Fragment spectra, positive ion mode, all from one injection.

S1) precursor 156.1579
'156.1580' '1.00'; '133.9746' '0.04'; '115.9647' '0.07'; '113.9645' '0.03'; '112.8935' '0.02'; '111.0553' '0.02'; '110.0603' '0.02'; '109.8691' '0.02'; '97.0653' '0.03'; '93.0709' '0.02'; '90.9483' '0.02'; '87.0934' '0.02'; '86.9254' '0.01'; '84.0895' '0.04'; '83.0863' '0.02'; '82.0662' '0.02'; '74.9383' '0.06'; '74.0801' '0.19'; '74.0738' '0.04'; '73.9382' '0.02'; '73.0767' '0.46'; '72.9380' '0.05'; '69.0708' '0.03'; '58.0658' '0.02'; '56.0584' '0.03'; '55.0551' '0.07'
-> Ion formula C9H19N2+; adduct and structure open. Class: Organonitrogen compounds. What was isolated is the M+1 isotope of that ion. Retention 283 s.

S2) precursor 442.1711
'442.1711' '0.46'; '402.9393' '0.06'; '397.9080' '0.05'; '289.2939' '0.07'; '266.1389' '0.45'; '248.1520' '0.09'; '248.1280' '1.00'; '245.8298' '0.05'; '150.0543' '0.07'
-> Tentative composition C20H28NO10+. Retention 350 s.

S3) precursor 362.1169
'362.1156' '0.16' C17H20N3O4S+ precursor; '335.1921' '0.03'; '203.0813' '0.10'; '174.0560' '0.09' C10H8NO2+; '160.0428' '0.55' C6H10NO2S+; '118.0655' '0.12' C8H8N+ (*C(N=C)c1ccccc1); '114.0376' '0.22' C5H8NS+; '114.0014' '0.04' C4H4NOS+; '106.0656' '1.00' C7H8N+; '91.0547' '0.08' C7H7+ benzyl/tropylium; '87.0273' '0.04'; '79.0548' '0.10' C6H7+ (*c1ccccc1); '70.0659' '0.04' C4H8N+
-> [M+H]+ of C17H19N3O4S, probably Metampicillin, C=NC(C(O)=NC1C(=O)N2C1SC(C)(C)C2C(=O)O)c1ccccc1. Class: Peptidomimetics. Retention 330 s.
Possible structures for C17H19N3O4S [M+H]+ (probability): Metampicillin, C=NC(C(O)=NC1C(=O)N2C1SC(C)(C)C2C(=O)O)c1ccccc1, p=0.86 | not listed, p=0.14

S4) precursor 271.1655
'253.1621' '0.23'; '211.1155' '0.04'; '179.1436' '0.05' C12H19O+ (loss of CH4N2O3); '172.0610' '0.06' C7H10NO4+ (loss of C6H13N); '166.1236' '0.05' C10H16NO+; '161.1331' '0.05' C12H17+; '155.0902' '0.04'; '133.1017' '0.04' C10H13+; '130.0499' '0.54' C5H8NO3+; '119.0860' '0.07' C9H11+; '116.0521' '0.04'; '107.0862' '0.04'; '105.0705' '0.08' C8H9+; '100.1126' '1.00' C6H14N+; '97.0657' '0.04'; '95.0861' '0.08' C7H11+; '93.0707' '0.09' C7H9+; '93.0372' '0.39'; '91.0549' '0.04' C7H7+; '86.0969' '0.04' C5H12N+; '84.0450' '0.39' C4H6NO+; '83.0863' '0.05' C6H11+; '81.0706' '0.10' C6H9+; '79.0551' '0.04' C6H7+; '75.0267' '0.22'; '71.0866' '0.03'; '71.0500' '0.05' C4H7O+; '69.0706' '0.07' C5H9+; '67.0551' '0.10' C5H7+; '63.0672' '0.04'; '57.0708' '0.05' C4H9+; '55.0551' '0.17' C4H7+
-> Tentative composition C13H23N2O4+. The call may need more than this one scan. Retention 320 s.

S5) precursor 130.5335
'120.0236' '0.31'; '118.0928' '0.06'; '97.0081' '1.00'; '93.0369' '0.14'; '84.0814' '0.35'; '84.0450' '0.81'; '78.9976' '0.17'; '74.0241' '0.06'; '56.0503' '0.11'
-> Not annotated. Retention 383 s.

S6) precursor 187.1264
'187.1268' '0.34' C9H19N2S+ precursor; '163.9402' '0.04'; '134.9623' '0.05'; '123.0813' '0.07'; '118.9675' '0.04'; '95.0863' '0.09' C7H11+ (loss of C2H8N2S); '88.0221' '1.00' C3H6NS+ (loss of C6H13N); '83.0863' '0.20' C6H11+ (*C1CCCCC1); '81.0708' '0.07' C6H9+; '67.0549' '0.05' C5H7+; '59.9912' '0.05' CH2NS+; '55.9352' '0.15'; '55.0551' '0.14' C4H7+
-> [M+H]+ of C9H18N2S, probably 3-cyclohexyl-1,1-dimethylthiourea, CN(C)C(=S)NC1CCCCC1. Retention 413 s.
Possible structures for C9H18N2S [M+H]+ (probability): 3-cyclohexyl-1,1-dimethylthiourea, CN(C)C(=S)NC1CCCCC1, p=0.70 | not listed, p=0.30

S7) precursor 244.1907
'226.1800' '1.00'; '208.1693' '0.04'; '198.1857' '0.05' C12H24NO+ (loss of CH2O2); '181.1586' '0.04' C12H21O+ (loss of CH5NO2); '180.1745' '0.21' C12H22N+ (loss of CH2O2 + H2O); '173.1325' '0.03'; '163.1480' '0.12' C12H19+ (loss of CH7NO3); '121.1014' '0.07' C9H13+; '111.0805' '0.04'; '107.0859' '0.09' C8H11+; '97.1017' '0.07' C7H13+; '97.0653' '0.04'; '95.0860' '0.12' C7H11+; '93.0702' '0.06' C7H9+; '83.0861' '0.17' C6H11+; '81.0705' '0.18' C6H9+; '79.0549' '0.05' C6H7+; '71.0863' '0.05' C5H11+; '69.0706' '0.13' C5H9+; '67.0550' '0.09' C5H7+; '57.0707' '0.09' C4H9+; '55.0551' '0.19' C4H7+
-> Likely formula C13H25NO3 ([M+H]+, ion C13H26NO3+). Class: Fatty Acyls. Retention 384 s.
Possible structures for C13H25NO3 [M+H]+ (probability): 13-amino-13-oxotridecanoic acid, NC(=O)CCCCCCCCCCCC(=O)O (in silico), p=0.21 | not listed, p=0.79

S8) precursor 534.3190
'534.3193' '0.49' C26H49NO8P+ precursor; '184.0733' '1.00' C5H15NO4P+; '125.0000' '0.29' C2H6O4P+; '104.1074' '0.07' C5H14NO+; '98.9845' '0.04' H4O4P+; '86.0970' '0.58' C5H12N+; '71.0736' '0.07'; '60.0816' '0.18' C3H10N+
-> Likely the lipid PC 18:2 (C26H48NO8P, [M+H]+). Retention 438 s.

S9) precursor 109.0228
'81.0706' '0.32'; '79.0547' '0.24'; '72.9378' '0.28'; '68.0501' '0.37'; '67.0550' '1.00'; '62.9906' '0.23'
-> Unassigned. Retention 420 s.

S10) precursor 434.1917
'434.1909' '1.00' C17H34NNaO8P+ precursor; '375.1174' '0.13'; '251.1250' '0.20'; '229.1435' '0.08' C12H21O4+; '173.1168' '0.05'; '146.9820' '0.34' C2H5NaO4P+; '109.1016' '0.17' C8H13+; '104.1075' '0.19' C5H14NO+; '86.0971' '0.26' C5H12N+; '81.9800' '0.04'; '69.0709' '0.04' C5H9+; '67.0550' '0.26' C5H7+; '57.0343' '0.04' C3H5O+; '55.0551' '0.05' C4H7+
-> Tentatively the lipid LPC 9:1;O (C17H34NO8P, [M+Na]+). Retention 302 s.

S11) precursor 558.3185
'558.3192' '0.93' C28H49NO8P+ precursor; '548.2160' '0.04'; '546.5720' '0.04'; '521.0156' '0.04'; '435.8868' '0.04'; '184.0734' '1.00' C5H15NO4P+; '130.0854' '0.04'; '125.0000' '0.31' C2H6O4P+; '109.0144' '0.03'; '104.1074' '0.98' C5H14NO+; '98.9847' '0.05' H4O4P+; '89.1088' '0.04'; '86.0970' '0.83' C5H12N+; '71.0736' '0.13'; '60.0817' '0.37' C3H10N+; '56.0502' '0.05' C3H6N+
-> Tentatively the lipid LPC 20:5;O (C28H48NO8P, [M+H]+). Retention 457 s.

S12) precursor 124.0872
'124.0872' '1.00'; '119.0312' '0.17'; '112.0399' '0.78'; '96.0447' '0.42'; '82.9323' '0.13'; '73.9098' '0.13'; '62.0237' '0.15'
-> Not annotated. Retention 342 s.

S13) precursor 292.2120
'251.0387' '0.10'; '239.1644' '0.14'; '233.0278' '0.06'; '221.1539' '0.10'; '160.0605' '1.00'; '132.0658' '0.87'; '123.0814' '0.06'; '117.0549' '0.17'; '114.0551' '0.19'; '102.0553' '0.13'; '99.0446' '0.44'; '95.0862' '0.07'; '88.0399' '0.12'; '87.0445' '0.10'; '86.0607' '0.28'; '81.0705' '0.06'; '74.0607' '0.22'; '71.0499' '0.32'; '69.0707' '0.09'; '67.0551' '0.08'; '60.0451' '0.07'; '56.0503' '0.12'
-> Fragments with one fitting formula: 132.0658 C5H10NO3+, 117.0549 C5H9O3+, 102.0553 C4H8NO2+, 95.0862 C7H11+, 88.0399 C3H6NO2+, 87.0445 C4H7O2+, 86.0607 C4H8NO+, 81.0705 C6H9+, 74.0607 C3H8NO+, 71.0499 C4H7O+, 69.0707 C5H9+, 67.0551 C5H7+, 60.0451 C2H6NO+, 56.0503 C3H6N+. Retention 331 s.

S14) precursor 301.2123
'301.2121' '1.00' C15H29N2O4+ precursor; '283.2020' '0.03'; '259.2007' '0.05'; '255.1120' '0.06'; '241.1906' '0.09'; '196.1695' '0.42' C12H22NO+; '195.1848' '0.03'; '159.0920' '0.03'; '130.0865' '0.20' C6H12NO2+; '126.0914' '0.05' C7H12NO+; '85.0653' '0.04' C5H9O+; '84.0814' '0.96' C5H10N+; '67.0549' '0.07' C5H7+; '60.0451' '0.03'
-> Likely formula C15H28N2O4 ([M+H]+, ion C15H29N2O4+). Class: Carboxylic acids and derivatives. Retention 297 s.
Possible structures for C15H28N2O4 [M+H]+ (probability): CCCCCCC(=O)NCCCCC(NC(C)=O)C(=O)O (in silico), p=0.18 | CCCCCCC(=O)NC(CCCCNC(C)=O)C(=O)O (in silico), p=0.04 | not listed, p=0.78

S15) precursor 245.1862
'187.0967' '0.07'; '86.0971' '0.61' C5H12N+; '85.0653' '0.04' C5H9O+; '85.0291' '1.00' C4H5O2+; '69.0707' '0.06' C5H9+; '60.0816' '0.15' C3H10N+; '57.0707' '0.05' C4H9+
-> [M+H]+ of C12H24N2O3; a weak lead is Leucylleucine, CC(C)CC(N)C(=O)NC(CC(C)C)C(=O)O or something close to it. Class: Carboxylic acids and derivatives. Retention 288 s.
Possible structures for C12H24N2O3 [M+H]+ (probability): Leucylleucine, CC(C)CC(N)C(=O)NC(CC(C)C)C(=O)O, p=0.52 | H-Leu-Ile-OH, CCC(C)C(NC(=O)C(N)CC(C)C)C(=O)O, p=0.05 | H-Ile-Leu-OH, CCC(C)C(N)C(=O)NC(CC(C)C)C(=O)O, p=0.04 | Isoleucylisoleucine, CCC(C)C(N)C(=O)NC(C(=O)O)C(C)CC, p=0.03 | not listed, p=0.36

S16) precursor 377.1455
'377.1451' '1.00' C17H21N4O6+ precursor; '332.2654' '0.06'; '282.0839' '0.07'; '246.0910' '0.12' C15H10N4+•; '243.0877' '0.75'; '240.9562' '0.08'; '216.0763' '0.13'; '172.0870' '0.17' C10H10N3+; '155.9837' '0.07'; '139.0249' '0.06'; '130.0865' '0.07' C6H12NO2+; '104.0532' '0.18'; '92.0929' '0.05'; '81.0340' '0.07' C5H5O+; '69.0343' '0.26' C4H5O+; '61.0115' '0.16'; '57.0343' '0.10' C3H5O+; '57.0049' '0.06'; '56.0503' '0.18' C3H6N+; '53.0395' '0.06' C4H5+
-> [M+H]+ of C17H20N4O6; best candidate, uncertain: Riboflavin, Cc1cc2nc3c(=O)[nH]c(=O)nc-3n(CC(O)C(O)C(O)CO)c2cc1C. Class: Pteridines and derivatives. Retention 293 s.
Possible structures for C17H20N4O6 [M+H]+ (probability): Riboflavin, Cc1cc2nc3c(=O)[nH]c(=O)nc-3n(CC(O)C(O)C(O)CO)c2cc1C, p=0.61 | Cc1cc2nc3[nH]c(=O)n(CC(O)C(O)C(O)CO)c(=O)c3nc2cc1C, p=0.12 | Cc1cc2nc(-c3nnco3)c(=O)n(CC(O)C(O)C(O)CO)c2cc1C, p=0.09 | Cc1cccc2c1nc1c(=O)n(C)c(=O)nc-1n2CC(O)C(O)C(O)CO, p=0.05 | not listed, p=0.13

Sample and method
Sample origin: Mus musculus domesticus
Acquired on: Q Exactive
Study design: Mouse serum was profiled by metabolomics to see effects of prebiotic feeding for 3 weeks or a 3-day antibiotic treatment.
Run details: material: serum
Dataset: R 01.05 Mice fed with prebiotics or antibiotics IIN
Tags: Mice serum, antibiotics, prebiotics
MassIVE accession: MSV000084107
